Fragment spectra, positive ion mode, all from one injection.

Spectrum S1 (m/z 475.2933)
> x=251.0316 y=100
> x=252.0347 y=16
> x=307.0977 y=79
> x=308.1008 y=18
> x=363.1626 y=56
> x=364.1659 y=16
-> Ion formula probably C26H35N8O+. This ion alone may not settle the call. Some main peaks are unassigned, so the spectrum may be mixed. It comes off at 341 s.

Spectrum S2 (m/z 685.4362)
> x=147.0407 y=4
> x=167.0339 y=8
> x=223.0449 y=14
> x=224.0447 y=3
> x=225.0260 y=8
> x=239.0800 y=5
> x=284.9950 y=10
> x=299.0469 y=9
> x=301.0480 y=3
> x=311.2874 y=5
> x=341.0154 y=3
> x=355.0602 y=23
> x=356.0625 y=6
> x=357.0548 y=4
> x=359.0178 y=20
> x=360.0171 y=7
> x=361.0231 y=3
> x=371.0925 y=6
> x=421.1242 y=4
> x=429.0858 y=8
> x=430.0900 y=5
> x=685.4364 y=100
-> Composition C42H63NaO4P+; not identified further. This ion alone may not settle the call. It comes off at 415 s.

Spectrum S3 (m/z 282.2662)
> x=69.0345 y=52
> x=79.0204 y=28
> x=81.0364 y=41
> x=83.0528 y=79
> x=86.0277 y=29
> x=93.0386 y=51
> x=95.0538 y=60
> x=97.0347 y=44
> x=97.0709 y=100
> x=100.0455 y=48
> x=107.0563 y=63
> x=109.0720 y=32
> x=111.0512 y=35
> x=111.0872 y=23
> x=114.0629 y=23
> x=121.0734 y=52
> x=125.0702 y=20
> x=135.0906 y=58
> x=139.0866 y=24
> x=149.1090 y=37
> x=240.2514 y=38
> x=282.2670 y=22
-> Unassigned. It comes off at 358 s.

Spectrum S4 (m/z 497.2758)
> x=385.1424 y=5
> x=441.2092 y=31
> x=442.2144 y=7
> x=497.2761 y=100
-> Ion formula probably C27H37N4O5+. This scan alone may not settle the call. It comes off at 351 s.

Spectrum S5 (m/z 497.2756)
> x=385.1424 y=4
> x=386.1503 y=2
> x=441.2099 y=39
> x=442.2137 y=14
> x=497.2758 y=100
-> Ion formula probably C26H34N8NaO+. This scan alone may not settle the call. It comes off at 339 s.

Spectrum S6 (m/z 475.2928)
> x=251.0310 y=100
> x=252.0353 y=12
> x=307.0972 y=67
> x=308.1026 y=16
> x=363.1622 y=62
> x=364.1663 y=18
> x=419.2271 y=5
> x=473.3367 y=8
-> Ion formula probably C26H35N8O+. This ion alone may not settle the call. Some main peaks are unassigned, so the spectrum may be mixed. It comes off at 337 s.

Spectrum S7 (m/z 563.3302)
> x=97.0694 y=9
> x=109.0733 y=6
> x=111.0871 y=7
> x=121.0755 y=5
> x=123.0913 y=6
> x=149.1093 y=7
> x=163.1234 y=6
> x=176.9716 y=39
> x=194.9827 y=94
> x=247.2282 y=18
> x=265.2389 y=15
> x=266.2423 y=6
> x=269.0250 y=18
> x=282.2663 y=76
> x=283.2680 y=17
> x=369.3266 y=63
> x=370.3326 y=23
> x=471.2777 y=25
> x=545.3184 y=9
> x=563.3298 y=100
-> Fragments with one fitting formula: 163.1234 C10H15N2+, 123.0913 C7H11N2+, 121.0755 C7H9N2+. It comes off at 358 s.

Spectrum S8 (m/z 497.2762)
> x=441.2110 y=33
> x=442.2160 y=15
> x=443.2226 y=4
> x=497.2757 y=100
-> Ion formula probably C27H37N4O5+. This scan alone may not settle the call. It comes off at 352 s.

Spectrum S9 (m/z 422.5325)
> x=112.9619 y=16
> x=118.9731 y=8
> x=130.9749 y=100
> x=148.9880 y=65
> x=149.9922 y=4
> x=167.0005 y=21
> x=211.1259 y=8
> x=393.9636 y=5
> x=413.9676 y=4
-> Likely inorganic or metal-containing ion. It comes off at 284 s.

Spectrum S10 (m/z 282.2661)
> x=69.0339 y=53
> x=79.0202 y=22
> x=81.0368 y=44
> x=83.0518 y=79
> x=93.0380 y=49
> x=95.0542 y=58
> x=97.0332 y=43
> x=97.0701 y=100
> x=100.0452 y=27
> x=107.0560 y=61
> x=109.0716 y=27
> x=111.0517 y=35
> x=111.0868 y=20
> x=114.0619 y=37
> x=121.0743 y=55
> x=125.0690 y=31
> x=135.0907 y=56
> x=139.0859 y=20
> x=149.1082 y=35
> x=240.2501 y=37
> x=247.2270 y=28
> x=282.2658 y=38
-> Fragments with one fitting formula: 69.0339 C4H5O+. It comes off at 357 s.

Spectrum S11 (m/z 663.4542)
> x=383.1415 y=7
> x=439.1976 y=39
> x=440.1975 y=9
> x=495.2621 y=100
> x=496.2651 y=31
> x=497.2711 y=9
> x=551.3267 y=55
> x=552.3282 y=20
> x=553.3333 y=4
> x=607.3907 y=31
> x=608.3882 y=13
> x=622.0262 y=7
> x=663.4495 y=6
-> Composition C42H64O4P+; not identified further. This scan alone may not settle the call. It comes off at 420 s.

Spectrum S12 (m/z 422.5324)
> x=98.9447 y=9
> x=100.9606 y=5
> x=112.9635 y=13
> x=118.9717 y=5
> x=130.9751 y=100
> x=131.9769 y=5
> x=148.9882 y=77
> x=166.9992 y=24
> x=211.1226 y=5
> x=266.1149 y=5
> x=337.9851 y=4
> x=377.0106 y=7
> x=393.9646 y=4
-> Likely inorganic or metal-containing ion. It comes off at 281 s.

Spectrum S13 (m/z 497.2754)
> x=385.1504 y=5 <C19H21N4O5+>
> x=441.2131 y=28 <C23H29N4O5+>
> x=442.2092 y=11
> x=497.2731 y=100 <precursor>
-> Ion formula probably C27H37N4O5+. This scan alone may not settle the call. It comes off at 349 s.

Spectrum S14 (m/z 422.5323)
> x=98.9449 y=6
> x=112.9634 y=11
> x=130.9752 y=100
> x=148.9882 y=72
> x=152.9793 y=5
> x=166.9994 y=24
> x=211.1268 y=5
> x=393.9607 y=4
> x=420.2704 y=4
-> Likely inorganic or metal-containing ion. It comes off at 282 s.

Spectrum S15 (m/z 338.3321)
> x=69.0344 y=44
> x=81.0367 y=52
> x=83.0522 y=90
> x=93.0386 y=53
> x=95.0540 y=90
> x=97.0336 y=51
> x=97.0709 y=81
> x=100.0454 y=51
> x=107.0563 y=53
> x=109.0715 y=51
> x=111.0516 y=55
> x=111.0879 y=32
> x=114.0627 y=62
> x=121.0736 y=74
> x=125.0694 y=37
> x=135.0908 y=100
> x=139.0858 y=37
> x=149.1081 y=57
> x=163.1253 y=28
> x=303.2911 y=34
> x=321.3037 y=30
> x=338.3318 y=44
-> No annotation. It comes off at 407 s.

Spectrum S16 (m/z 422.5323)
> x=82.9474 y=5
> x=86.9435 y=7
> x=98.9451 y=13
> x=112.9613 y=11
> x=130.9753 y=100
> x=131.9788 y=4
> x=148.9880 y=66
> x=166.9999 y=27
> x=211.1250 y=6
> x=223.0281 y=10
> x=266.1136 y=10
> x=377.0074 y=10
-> Likely inorganic or metal-containing ion. It comes off at 279 s.

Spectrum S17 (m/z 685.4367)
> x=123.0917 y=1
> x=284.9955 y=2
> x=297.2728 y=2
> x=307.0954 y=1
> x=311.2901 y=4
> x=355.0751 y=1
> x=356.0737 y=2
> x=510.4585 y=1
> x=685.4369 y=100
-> Composition C42H63NaO4P+; not identified further. This ion alone may not settle the call. It comes off at 419 s.

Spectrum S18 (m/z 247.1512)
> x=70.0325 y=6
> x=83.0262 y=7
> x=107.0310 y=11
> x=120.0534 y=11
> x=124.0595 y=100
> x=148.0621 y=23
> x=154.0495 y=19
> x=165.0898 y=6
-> Unknown. It comes off at 388 s.

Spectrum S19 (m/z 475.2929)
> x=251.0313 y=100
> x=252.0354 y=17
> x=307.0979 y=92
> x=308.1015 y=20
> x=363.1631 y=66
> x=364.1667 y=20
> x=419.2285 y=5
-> Ion formula probably C26H35N8O+. This ion alone may not settle the call. Some main peaks are unassigned, so the spectrum may be mixed. It comes off at 343 s.

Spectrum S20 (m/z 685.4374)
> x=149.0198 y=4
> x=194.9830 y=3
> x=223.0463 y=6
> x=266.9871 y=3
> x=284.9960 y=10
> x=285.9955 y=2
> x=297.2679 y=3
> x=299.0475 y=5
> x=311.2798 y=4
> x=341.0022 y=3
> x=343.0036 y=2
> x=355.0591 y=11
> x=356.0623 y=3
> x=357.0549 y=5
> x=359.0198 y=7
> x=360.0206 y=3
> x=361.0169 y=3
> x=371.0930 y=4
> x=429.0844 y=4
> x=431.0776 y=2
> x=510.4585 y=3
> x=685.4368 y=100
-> Composition C42H63NaO4P+; not identified further. This ion alone may not settle the call. It comes off at 417 s.

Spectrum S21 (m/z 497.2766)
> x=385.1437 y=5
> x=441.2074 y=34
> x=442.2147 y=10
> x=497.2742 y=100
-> Ion formula probably C26H34N8NaO+. This scan alone may not settle the call. It comes off at 338 s.

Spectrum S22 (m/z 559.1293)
> x=73.0119 y=4
> x=171.0404 y=6
> x=176.9708 y=11 <C7H3ClNaO2+>
> x=194.9827 y=23
> x=223.0441 y=10
> x=225.0417 y=11
> x=226.0314 y=5 <C13H8NOS+>
> x=227.0284 y=5
> x=281.0330 y=4
> x=285.0004 y=10
> x=286.9941 y=8 <C10H5ClN4NaO3+>
> x=299.0469 y=7
> x=300.0485 y=9
> x=301.0494 y=14
> x=302.0522 y=5
> x=357.0560 y=18
> x=358.0597 y=9
> x=369.3240 y=22
> x=384.3421 y=7
> x=471.2782 y=5
> x=559.1284 y=100 <precursor>
-> Ion formula probably C26H25ClN6NaO3S+. This scan alone may not settle the call. It comes off at 373 s.
Ranked candidates for C26H25ClN6O3S [M+Na]+: N#CCCN(C1CCCC1)S(=O)(=O)c1ccc(Nc2ncc3c(n2)-c2ccc(Cl)cc2NC(=O)C3)cc1 0.08 | [C-]#[N+]CCN(C1CCCC1)S(=O)(=O)c1ccc(Nc2ncc3c(n2)-c2ccc(Cl)cc2NC(=O)C3)cc1 0.03 | something else 0.89

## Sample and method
Organism or sample type: Staphylococcus sp.
Acquired on: impact HD
Preparation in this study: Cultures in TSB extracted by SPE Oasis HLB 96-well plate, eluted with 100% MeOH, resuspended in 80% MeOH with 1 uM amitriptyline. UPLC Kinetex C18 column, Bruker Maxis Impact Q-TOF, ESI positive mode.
Medium: TSB
Material: culture extract of skin isolate
Setting: human skin isolate
Extract: SPE HLB, 100% MeOH elution
Dataset: Human Skin Microbiome Isolates
Accession: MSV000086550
